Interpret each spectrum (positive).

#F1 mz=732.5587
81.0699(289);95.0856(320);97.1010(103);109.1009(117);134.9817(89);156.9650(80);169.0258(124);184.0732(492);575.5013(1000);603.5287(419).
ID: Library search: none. No formula scored well. Small ions: 109.1009 C8H13+, 97.1010 C7H13+, 95.0856 C7H11+, 81.0699 C6H9+. tR 7.7 min.

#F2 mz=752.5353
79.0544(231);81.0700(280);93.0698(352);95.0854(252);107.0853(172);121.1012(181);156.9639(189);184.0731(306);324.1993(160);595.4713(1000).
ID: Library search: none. No formula scored well. Small ions: 121.1012 C9H13+, 107.0853 C8H11+, 95.0854 C7H11+, 93.0698 C7H9+, 81.0700 C6H9+, 79.0544 C6H7+. tR 7.7 min.

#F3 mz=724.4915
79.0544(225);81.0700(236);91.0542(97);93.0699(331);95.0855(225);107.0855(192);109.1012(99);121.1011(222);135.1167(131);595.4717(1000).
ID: Tentative composition C40H71NO8P+. Confidence 0.86. tR 7.7 min.

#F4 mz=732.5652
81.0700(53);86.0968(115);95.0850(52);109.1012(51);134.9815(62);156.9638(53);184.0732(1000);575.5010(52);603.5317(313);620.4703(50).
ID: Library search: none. No formula scored well. Small ions: 109.1012 C8H13+, 95.0850 C7H11+, 86.0968 C5H12N+, 81.0700 C6H9+. tR 7.7 min.

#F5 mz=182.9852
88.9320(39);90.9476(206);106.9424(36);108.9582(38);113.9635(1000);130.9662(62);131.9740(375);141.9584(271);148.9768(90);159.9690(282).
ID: Likely inorganic or metal-containing ion. Confidence 0.80. tR 7.8 min.

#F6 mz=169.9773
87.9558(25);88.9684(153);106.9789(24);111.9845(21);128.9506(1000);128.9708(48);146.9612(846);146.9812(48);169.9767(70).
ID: Likely inorganic or metal-containing ion. Confidence 0.80. tR 7.8 min.

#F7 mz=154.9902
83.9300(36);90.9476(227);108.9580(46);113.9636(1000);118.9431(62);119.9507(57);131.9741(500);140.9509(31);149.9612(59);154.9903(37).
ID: Likely inorganic or metal-containing ion. Confidence 0.80. tR 7.8 min.

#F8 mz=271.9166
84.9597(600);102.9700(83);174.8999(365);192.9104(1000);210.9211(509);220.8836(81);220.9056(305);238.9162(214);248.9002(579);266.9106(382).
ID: Likely inorganic or metal-containing ion. Confidence 0.80. tR 7.9 min.

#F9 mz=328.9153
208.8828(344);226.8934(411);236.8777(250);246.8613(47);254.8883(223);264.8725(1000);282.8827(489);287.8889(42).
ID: Likely inorganic or metal-containing ion. Confidence 0.80. tR 7.9 min.

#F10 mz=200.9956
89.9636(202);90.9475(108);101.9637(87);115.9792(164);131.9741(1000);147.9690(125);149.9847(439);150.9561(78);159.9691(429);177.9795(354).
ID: Likely inorganic or metal-containing ion. Confidence 0.80. tR 7.9 min.

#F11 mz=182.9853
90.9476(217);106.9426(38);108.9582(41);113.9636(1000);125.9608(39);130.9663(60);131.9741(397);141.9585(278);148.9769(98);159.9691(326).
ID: Likely inorganic or metal-containing ion. Confidence 0.80. tR 7.9 min.

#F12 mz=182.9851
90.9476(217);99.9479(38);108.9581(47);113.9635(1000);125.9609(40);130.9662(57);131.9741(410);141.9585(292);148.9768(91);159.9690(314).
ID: Likely inorganic or metal-containing ion. Confidence 0.80. tR 8.0 min.

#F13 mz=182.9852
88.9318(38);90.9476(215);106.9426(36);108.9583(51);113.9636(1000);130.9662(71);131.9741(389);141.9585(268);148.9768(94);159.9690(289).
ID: Likely inorganic or metal-containing ion. Confidence 0.80. tR 8.1 min.

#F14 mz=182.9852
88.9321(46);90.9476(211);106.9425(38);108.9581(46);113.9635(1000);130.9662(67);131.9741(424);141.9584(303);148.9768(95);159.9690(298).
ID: Likely inorganic or metal-containing ion. Confidence 0.80. tR 8.2 min.

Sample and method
Species: Cucumis melo and Bacillus subtilis
Instrument: Q Exactive
Preparation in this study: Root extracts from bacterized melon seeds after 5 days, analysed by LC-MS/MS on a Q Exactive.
Setting: root position: mitad
Material: seed root
Time: 5 days
Genotype: bslA knockout
Dataset: Bacterized roots 3
Tags: bacterial interactions
